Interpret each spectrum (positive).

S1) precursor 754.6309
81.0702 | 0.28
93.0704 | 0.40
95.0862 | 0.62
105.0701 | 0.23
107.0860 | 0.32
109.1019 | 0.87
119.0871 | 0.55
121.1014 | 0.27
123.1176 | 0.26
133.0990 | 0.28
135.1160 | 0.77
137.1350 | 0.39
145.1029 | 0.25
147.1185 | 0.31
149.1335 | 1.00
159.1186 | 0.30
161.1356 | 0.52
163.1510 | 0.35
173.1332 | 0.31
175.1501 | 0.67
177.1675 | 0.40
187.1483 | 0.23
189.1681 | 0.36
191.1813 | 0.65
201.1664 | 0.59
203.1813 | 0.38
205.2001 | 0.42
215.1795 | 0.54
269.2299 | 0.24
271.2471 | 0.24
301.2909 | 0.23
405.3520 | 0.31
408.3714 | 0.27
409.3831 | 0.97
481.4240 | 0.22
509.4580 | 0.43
Best ion formula, uncertain: C48H82NO5+. The selected precursor is its M+2 isotope peak. (p = 0.52). RT 18.5 min.

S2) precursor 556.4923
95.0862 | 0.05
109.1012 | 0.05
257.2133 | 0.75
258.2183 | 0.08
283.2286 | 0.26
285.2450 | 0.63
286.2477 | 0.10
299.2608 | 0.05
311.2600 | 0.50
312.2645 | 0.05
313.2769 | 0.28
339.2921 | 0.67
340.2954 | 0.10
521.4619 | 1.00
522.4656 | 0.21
Ion formula C33H66NO5+; adduct and structure open. RT 18.5 min.

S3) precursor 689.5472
82.0298 | 0.11 <C4H4NO+>
84.0458 | 0.07
133.1020 | 0.06 <C10H13+>
135.1187 | 0.04
147.1193 | 0.05 <C8H19S+>
149.1311 | 0.05
231.2146 | 0.04 <C14H31S+>
241.1985 | 0.06 <C15H29S+>
243.2101 | 0.05 <C18H27+>
259.2071 | 0.29
260.2113 | 0.05
261.2223 | 0.22 <C18H29O+>
313.2769 | 1.00 <C22H35N+•>
313.3232 | 0.06 <C19H41N2O+>
314.2791 | 0.09
333.2428 | 0.15 <C21H33O3+>
335.2596 | 0.59
336.2615 | 0.06
342.2465 | 0.88 <C19H36NO2S+>
343.2494 | 0.10
360.2561 | 0.05
416.2826 | 0.26 <C22H42NO4S+>
573.5007 | 0.13
589.4875 | 0.19 <C34H69O5S+ loss of C4H8N2O>
590.4926 | 0.04
591.5029 | 0.10
654.5171 | 0.40 <C38H72NO5S+ loss of H2O + NH3>
655.5141 | 0.11
672.5264 | 0.20 <C38H74NO6S+ loss of NH3>
673.5364 | 0.05
[M+NH4]+ of C38H73NO6S; a weak lead is 2,3-dipalmitoyl-S-glycerylcysteine, CCCCCCCCCCCCCCCC(=O)OCC(CSCC(N)C(=O)O)OC(=O)CCCCCCCCCCCCCCC or something close to it. (p = 0.68). RT 18.5 min.
Ranked candidates for C38H73NO6S [M+NH4]+: 2,3-dipalmitoyl-S-glycerylcysteine, CCCCCCCCCCCCCCCC(=O)OCC(CSCC(N)C(=O)O)OC(=O)CCCCCCCCCCCCCCC 0.68; not listed 0.32

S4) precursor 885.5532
81.0702 | 0.04 <C6H9+>
95.0864 | 0.06 <C7H11+>
105.0690 | 0.06 <C8H9+>
107.0859 | 0.09 <C8H11+>
109.1019 | 0.06 <C8H13+>
121.1033 | 0.08
133.1008 | 0.06 <C10H13+>
135.1139 | 0.07 <C5H15N2O2+>
143.0885 | 0.03
145.1030 | 0.04
147.1178 | 0.11 <C11H15+>
149.1328 | 0.09 <C11H17+>
151.1496 | 0.03
157.1052 | 0.04
159.1180 | 0.09 <C12H15+>
161.1348 | 0.11
163.1511 | 0.05
173.1362 | 0.04
175.1508 | 0.07
185.1334 | 0.06 <C14H17+>
187.1502 | 0.04
201.1593 | 0.05 <C10H21N2O2+>
203.1833 | 0.05
215.1825 | 0.03
217.1999 | 0.04
235.1645 | 0.03 <C10H23N2O4+>
275.1996 | 0.04 <C18H27O2+>
397.3876 | 0.43 <C23H49N4O+>
397.4341 | 0.07
421.2610 | 0.06
533.2574 | 0.07 <C33H33N4O3+>
592.2778 | 0.05 <C36H38N3O5+>
593.2774 | 0.15 <C35H37N4O5+>
867.5453 | 0.21 <C55H71N4O5+ loss of H2O>
868.5419 | 0.08
885.5649 | 1.00
Best ion formula, uncertain: C55H73N4O6+. The call may need more than this one scan. (p = 0.63). RT 18.6 min.
Ranked candidates for C55H72N4O6 [M+H]+: Pheophytin-b, C=Cc1c(C)c2cc3nc(c4c5[nH]c(cc6nc(cc1[nH]2)C(C=O)=C6CC)c(C)c5C(=O)C4C(=O)OC)C(CCC(=O)OCC=C(C)CCCC(C)CCCC(C)CCCC(C)C)C3C 0.30; not listed 0.70

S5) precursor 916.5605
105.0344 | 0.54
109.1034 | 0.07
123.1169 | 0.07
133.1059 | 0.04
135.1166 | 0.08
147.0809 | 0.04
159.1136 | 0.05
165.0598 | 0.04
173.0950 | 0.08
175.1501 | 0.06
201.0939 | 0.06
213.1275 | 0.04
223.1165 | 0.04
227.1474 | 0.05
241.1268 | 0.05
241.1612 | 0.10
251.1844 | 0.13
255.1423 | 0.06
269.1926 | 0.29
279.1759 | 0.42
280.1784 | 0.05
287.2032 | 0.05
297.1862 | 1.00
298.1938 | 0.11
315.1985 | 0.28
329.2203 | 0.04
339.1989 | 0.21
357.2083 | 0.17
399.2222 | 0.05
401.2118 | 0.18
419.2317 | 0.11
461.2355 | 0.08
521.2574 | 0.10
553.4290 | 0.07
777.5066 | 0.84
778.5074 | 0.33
Small ions: 135.1166 C10H15+, 123.1169 C9H15+. RT 18.6 min.

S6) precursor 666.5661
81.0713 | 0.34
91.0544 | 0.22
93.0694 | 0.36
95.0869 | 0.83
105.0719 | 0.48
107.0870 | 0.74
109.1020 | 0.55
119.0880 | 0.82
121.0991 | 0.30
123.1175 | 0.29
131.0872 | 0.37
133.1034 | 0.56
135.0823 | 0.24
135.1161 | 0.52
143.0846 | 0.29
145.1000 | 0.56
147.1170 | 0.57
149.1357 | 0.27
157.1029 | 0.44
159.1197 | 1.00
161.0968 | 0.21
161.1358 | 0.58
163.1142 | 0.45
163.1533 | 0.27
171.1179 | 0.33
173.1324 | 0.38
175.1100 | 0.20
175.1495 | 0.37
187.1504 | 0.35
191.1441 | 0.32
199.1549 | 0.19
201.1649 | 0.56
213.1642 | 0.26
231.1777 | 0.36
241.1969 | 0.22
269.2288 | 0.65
Best ion formula, uncertain: C40H76NO6+. This scan alone may not settle the call. RT 18.6 min.

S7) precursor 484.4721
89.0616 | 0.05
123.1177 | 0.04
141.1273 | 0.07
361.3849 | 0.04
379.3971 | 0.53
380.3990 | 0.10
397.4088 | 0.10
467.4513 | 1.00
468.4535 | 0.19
Ion formula C30H62NO3+; adduct and structure open. This scan alone may not settle the call. RT 18.7 min.

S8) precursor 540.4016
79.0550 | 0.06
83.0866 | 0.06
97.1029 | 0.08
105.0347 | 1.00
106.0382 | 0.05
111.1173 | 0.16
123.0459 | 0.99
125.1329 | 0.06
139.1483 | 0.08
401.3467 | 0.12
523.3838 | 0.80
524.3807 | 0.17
Small ions: 139.1483 C10H19+, 125.1329 C9H17+, 111.1173 C8H15+, 83.0866 C6H11+, 79.0550 C6H7+. RT 18.7 min.

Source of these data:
Organism: Euphorbia cyparissias
Instrument: Maxis II q-TOF
Preparation in this study: Plant extracts analysed on a Maxis II q-TOF with MS2 acquisition; solvent blanks and pooled QC injections interspersed.
Dataset: Various plant parts
Keywords: Euphorbia, LC-MS
MassIVE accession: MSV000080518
